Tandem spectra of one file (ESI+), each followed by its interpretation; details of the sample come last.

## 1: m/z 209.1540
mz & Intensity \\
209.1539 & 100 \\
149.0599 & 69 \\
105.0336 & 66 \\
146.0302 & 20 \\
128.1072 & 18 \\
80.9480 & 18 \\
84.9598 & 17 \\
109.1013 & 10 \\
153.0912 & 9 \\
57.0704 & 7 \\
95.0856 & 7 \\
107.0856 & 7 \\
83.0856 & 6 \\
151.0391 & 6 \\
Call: Best ion formula, uncertain: C13H21O2+. It comes off at 4.9 min.

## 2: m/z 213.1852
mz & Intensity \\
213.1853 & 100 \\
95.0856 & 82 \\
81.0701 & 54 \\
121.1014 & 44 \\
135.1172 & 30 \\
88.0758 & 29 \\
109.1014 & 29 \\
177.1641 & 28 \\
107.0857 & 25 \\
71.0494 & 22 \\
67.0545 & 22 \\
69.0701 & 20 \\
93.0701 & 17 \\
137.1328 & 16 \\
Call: Ion C13H25O2+, likely [M+H]+ of C13H24O2; structure open. It comes off at 4.8 min.
Peak assignments: 213.1853 = C13H25O2+ (precursor) | 177.1641 = C13H21+ (loss of 2 H2O) | 137.1328 = C10H17+ (loss of C3H8O2) | 135.1172 = C10H15+ (loss of C3H10O2) | 109.1014 = C8H13+ | 107.0857 = C8H11+ | 95.0856 = C7H11+ | 93.0701 = C7H9+ | 81.0701 = C6H9+ | 71.0494 = C4H7O+ | 69.0701 = C5H9+ | 67.0545 = C5H7+

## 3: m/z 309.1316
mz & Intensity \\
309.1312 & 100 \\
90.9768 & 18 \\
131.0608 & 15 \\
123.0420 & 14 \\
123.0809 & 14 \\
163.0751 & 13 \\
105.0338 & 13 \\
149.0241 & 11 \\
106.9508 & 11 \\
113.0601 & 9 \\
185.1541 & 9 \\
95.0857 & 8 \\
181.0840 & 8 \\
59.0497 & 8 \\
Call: Ion C14H22NaO6+, likely [M+Na]+ of C14H22O6; structure open. This ion alone may not settle the call. It comes off at 4.7 min.
Peak assignments: 309.1312 = C14H22NaO6+ (precursor) | 185.1541 = C11H21O2+ | 181.0840 = C8H14NaO3+ | 163.0751 = C10H11O2+ | 149.0241 = C8H5O3+ | 123.0809 = C8H11O+ | 123.0420 = C5H8NaO2+ | 113.0601 = C6H9O2+ | 105.0338 = C7H5O+ | 95.0857 = C7H11+ | 59.0497 = C3H7O+

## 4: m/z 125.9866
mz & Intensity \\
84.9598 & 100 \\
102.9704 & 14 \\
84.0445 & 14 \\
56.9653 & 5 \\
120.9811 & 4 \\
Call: Probably not a sample metabolite as such: calcium adduct ion, CaC3H4NO2+. It comes off at 4.9 min.

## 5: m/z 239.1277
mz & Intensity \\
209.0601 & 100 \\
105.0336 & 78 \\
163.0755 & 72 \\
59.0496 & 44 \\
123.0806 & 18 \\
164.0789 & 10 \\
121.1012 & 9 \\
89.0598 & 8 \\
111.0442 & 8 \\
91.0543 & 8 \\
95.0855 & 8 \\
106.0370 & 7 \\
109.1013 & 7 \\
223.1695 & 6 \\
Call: Best ion formula, uncertain: C13H19O4+. It comes off at 4.5 min.
Peak assignments: 163.0755 = C10H11O2+ (loss of C3H8O2) | 123.0806 = C8H11O+ | 121.1012 = C9H13+ | 111.0442 = C6H7O2+ | 109.1013 = C8H13+ | 105.0336 = C7H5O+ | 95.0855 = C7H11+ | 91.0543 = C7H7+ | 89.0598 = C4H9O2+ | 59.0496 = C3H7O+

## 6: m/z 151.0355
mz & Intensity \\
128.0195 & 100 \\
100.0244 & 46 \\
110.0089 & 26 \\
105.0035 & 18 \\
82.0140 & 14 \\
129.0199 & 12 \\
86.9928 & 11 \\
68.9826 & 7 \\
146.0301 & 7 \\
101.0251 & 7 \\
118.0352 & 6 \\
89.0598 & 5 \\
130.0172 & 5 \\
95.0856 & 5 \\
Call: Probably not a sample metabolite as such: magnesium adduct ion, MgC5H7N2O2+. It comes off at 4.8 min.

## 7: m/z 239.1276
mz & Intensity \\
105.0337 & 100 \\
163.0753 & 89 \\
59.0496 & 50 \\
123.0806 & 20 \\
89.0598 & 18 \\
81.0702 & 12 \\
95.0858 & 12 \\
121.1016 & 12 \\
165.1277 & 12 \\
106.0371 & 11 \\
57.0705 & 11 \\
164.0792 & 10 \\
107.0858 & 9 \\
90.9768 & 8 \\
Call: Ion C13H19O4+, likely [M+H]+ of C13H18O4; structure open. It comes off at 4.7 min.
Peak assignments: 165.1277 = C11H17O+ (loss of C2H2O3) | 163.0753 = C10H11O2+ (loss of C3H8O2) | 123.0806 = C8H11O+ | 121.1016 = C9H13+ | 107.0858 = C8H11+ | 105.0337 = C7H5O+ | 95.0858 = C7H11+ | 89.0598 = C4H9O2+ | 81.0702 = C6H9+ | 59.0496 = C3H7O+ | 57.0705 = C4H9+

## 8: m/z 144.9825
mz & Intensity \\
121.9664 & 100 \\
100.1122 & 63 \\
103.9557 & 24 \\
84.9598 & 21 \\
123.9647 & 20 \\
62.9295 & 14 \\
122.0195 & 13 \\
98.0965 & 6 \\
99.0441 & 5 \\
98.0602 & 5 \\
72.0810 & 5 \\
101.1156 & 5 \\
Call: Reads as inorganic or metal-containing ion. This scan alone may not settle the call. It comes off at 4.7 min.

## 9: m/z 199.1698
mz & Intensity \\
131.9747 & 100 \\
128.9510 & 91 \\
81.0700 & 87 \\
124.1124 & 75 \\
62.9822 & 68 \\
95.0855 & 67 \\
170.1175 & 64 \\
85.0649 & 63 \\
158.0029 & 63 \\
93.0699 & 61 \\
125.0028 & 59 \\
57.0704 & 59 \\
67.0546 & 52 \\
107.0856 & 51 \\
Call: Ion C12H23O2+, likely [M+H]+ of C12H22O2; structure open. Much of the strong signal is not assigned to this ion. It comes off at 4.5 min.

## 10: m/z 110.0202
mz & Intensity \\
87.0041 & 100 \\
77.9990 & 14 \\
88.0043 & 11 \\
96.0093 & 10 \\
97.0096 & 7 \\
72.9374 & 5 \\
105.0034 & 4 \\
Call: Probably not a sample metabolite as such: magnesium adduct ion, MgC2H4N3O+. This scan alone may not settle the call. It comes off at 5.0 min.

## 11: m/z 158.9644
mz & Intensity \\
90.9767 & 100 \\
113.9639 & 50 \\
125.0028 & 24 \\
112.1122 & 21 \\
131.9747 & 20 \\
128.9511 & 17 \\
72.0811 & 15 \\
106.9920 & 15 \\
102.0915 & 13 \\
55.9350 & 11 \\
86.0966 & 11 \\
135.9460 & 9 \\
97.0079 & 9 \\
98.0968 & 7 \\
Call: Reads as inorganic or metal-containing ion. This scan alone may not settle the call. It comes off at 4.7 min.

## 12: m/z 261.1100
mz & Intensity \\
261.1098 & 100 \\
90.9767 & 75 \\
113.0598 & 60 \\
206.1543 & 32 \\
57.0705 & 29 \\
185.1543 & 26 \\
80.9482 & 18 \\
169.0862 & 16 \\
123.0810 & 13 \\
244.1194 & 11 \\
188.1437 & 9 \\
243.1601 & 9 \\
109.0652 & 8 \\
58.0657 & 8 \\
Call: Ion formula C13H18NaO4+; adduct and structure open. This ion alone may not settle the call. It comes off at 4.9 min.

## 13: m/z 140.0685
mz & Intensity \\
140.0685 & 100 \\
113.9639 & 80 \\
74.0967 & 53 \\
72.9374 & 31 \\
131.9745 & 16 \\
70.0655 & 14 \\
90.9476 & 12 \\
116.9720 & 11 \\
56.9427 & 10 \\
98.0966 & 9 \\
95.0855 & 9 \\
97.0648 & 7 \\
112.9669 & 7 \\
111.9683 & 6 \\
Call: Low-mass fragments fit 70.0655 C4H8N+. No confident formula. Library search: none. It comes off at 5.0 min.

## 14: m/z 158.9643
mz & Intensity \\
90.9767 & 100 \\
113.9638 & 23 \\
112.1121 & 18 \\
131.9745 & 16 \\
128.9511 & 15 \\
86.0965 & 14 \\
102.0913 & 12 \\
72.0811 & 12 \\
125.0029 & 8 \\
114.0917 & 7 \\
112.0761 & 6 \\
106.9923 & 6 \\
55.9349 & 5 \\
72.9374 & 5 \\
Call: Reads as inorganic or metal-containing ion. This scan alone may not settle the call. It comes off at 5.0 min.

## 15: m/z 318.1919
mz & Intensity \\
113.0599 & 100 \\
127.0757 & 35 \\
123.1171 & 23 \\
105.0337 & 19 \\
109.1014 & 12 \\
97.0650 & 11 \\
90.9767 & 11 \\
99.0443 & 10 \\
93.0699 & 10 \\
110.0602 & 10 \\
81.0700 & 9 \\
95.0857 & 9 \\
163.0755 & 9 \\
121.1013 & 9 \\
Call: Best ion formula, uncertain: C15H28NO6+. This scan alone may not settle the call. It comes off at 4.5 min.
Peak assignments: 163.0755 = C10H11O2+ | 127.0757 = C7H11O2+ | 123.1171 = C9H15+ | 121.1013 = C9H13+ | 113.0599 = C6H9O2+ | 110.0602 = C6H8NO+ | 109.1014 = C8H13+ | 105.0337 = C7H5O+ | 99.0443 = C5H7O2+ | 97.0650 = C6H9O+ | 95.0857 = C7H11+ | 93.0699 = C7H9+ | 81.0700 = C6H9+

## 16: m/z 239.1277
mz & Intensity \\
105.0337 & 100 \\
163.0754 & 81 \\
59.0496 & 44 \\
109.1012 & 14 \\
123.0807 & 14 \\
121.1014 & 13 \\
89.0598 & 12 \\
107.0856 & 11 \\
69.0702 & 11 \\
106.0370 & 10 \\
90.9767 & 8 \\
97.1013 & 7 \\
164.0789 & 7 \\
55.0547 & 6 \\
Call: Ion C13H19O4+, likely [M+H]+ of C13H18O4; structure open. It comes off at 4.9 min.
Chance of each structure for C13H18O4 [M+H]+: 2-[2-(2-methoxyethoxy)ethoxy]-1-phenylethanone, COCCOCCOCC(=O)c1ccccc1 0.14 | 1-(2-hydroxypropoxy)propan-2-yl benzoate, CC(O)COCC(C)OC(=O)c1ccccc1 0.09 | none of these 0.77
Peak assignments: 163.0754 = C10H11O2+ (loss of C3H8O2) | 123.0807 = C8H11O+ | 121.1014 = C9H13+ | 109.1012 = C8H13+ | 107.0856 = C8H11+ | 105.0337 = C7H5O+ | 97.1013 = C7H13+ | 89.0598 = C4H9O2+ | 69.0702 = C5H9+ | 59.0496 = C3H7O+ | 55.0547 = C4H7+

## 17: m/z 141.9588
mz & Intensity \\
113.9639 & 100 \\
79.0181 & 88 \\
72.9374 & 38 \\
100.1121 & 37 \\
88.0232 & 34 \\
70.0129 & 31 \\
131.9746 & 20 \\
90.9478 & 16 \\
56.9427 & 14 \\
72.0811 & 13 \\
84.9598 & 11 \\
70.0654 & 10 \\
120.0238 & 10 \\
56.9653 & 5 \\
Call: Probably not a sample metabolite as such: iron adduct ion, FeC3H4NO2+. It comes off at 4.7 min.

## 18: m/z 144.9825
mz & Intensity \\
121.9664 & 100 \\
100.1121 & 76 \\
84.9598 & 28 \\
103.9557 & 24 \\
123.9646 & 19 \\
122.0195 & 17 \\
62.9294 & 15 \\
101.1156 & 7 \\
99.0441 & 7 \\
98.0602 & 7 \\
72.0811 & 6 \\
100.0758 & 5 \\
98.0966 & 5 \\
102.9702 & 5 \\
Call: Reads as inorganic or metal-containing ion. This scan alone may not settle the call. It comes off at 4.5 min.

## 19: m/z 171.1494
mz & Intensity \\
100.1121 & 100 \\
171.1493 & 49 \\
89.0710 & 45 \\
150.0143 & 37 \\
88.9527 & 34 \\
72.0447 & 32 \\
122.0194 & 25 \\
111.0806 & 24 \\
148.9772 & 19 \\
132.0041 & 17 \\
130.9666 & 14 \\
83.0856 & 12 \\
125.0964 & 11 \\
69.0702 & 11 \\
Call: Ion C9H19N2O+, likely [M+H]+ of C9H18N2O; structure open. It comes off at 4.9 min.
Peak assignments: 171.1493 = C9H19N2O+ (precursor) | 125.0964 = C8H13O+ (loss of CH6N2) | 111.0806 = C7H11O+ (loss of C2H8N2) | 100.1121 = C6H14N+ (loss of C3H5NO) | 89.0710 = C3H9N2O+ (loss of C6H10) | 83.0856 = C6H11+ (loss of C3H8N2O) | 72.0447 = C3H6NO+ (loss of C6H13N) | 69.0702 = C5H9+

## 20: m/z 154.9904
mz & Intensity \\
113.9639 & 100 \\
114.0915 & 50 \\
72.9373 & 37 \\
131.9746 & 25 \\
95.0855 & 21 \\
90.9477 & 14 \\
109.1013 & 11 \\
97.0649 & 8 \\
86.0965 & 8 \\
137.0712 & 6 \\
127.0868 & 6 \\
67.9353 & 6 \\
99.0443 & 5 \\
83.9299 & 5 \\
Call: Probably not a sample metabolite as such: iron adduct ion, FeC4H7N2O+. It comes off at 4.9 min.

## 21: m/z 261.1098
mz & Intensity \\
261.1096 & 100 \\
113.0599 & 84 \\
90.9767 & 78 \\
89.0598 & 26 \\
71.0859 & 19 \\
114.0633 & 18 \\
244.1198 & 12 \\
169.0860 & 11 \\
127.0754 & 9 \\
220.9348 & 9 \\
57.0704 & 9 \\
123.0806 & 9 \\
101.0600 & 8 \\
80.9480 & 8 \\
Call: Low-mass fragments fit 127.0754 C7H11O2+, 123.0806 C8H11O+, 113.0599 C6H9O2+, 101.0600 C5H9O2+, 89.0598 C4H9O2+, 71.0859 C5H11+, 57.0704 C4H9+. No confident formula. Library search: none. It comes off at 4.7 min.

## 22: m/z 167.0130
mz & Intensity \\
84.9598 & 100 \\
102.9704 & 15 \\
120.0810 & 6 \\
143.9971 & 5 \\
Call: Probably not a sample metabolite as such: calcium adduct ion, CaC5H7N2O2+. It comes off at 4.8 min.

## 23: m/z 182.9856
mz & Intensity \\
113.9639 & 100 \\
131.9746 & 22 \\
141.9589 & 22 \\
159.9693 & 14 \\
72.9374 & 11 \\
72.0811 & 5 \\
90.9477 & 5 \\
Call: Reads as inorganic or metal-containing ion. It comes off at 4.7 min.

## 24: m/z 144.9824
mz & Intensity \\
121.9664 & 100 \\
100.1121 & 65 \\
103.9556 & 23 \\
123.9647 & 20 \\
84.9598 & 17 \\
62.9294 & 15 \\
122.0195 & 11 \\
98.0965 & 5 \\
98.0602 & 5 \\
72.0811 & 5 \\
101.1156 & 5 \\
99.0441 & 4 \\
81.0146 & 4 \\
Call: Reads as inorganic or metal-containing ion. This scan alone may not settle the call. It comes off at 5.0 min.

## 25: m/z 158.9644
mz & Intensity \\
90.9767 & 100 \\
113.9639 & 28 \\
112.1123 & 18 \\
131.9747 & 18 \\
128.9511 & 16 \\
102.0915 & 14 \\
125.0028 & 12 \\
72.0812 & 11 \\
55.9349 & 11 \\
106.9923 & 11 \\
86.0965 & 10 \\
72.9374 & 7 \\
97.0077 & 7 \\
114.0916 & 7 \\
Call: Reads as inorganic or metal-containing ion. This scan alone may not settle the call. It comes off at 4.9 min.

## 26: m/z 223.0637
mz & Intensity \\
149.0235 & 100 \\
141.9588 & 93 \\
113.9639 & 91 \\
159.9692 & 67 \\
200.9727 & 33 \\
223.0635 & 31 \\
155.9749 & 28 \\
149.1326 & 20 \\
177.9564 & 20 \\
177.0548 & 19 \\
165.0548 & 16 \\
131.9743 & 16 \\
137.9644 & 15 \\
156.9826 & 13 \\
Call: Reads as inorganic or metal-containing ion. It comes off at 4.8 min.

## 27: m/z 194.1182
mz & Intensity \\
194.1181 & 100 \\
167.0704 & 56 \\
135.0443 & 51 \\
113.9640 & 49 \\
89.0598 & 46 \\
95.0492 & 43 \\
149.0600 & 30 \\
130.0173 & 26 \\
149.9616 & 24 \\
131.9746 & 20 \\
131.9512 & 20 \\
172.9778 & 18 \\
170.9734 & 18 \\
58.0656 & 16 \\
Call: Best ion formula, uncertain: C11H16NO2+. It comes off at 5.0 min.

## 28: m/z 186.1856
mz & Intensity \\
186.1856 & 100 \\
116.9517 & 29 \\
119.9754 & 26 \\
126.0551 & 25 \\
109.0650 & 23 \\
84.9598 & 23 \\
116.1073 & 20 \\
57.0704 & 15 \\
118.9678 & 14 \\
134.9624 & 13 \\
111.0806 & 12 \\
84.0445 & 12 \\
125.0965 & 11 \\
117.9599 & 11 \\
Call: Ion C11H24NO+, likely [M+H]+ of C11H23NO; structure open. Much of the strong signal is not assigned to this ion. It comes off at 5.0 min.

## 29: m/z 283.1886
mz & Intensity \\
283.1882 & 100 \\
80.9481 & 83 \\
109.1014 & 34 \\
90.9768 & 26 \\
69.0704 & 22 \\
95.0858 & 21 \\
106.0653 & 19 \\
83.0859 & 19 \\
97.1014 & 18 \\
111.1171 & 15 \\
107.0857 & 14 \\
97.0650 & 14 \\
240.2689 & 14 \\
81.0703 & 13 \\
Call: Low-mass fragments fit 111.1171 C8H15+, 106.0653 C7H8N+, 97.1014 C7H13+, 97.0650 C6H9O+, 83.0859 C6H11+, 81.0703 C6H9+, 69.0704 C5H9+. No confident formula. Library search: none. It comes off at 4.9 min.

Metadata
Sample: blank or medium control
Repository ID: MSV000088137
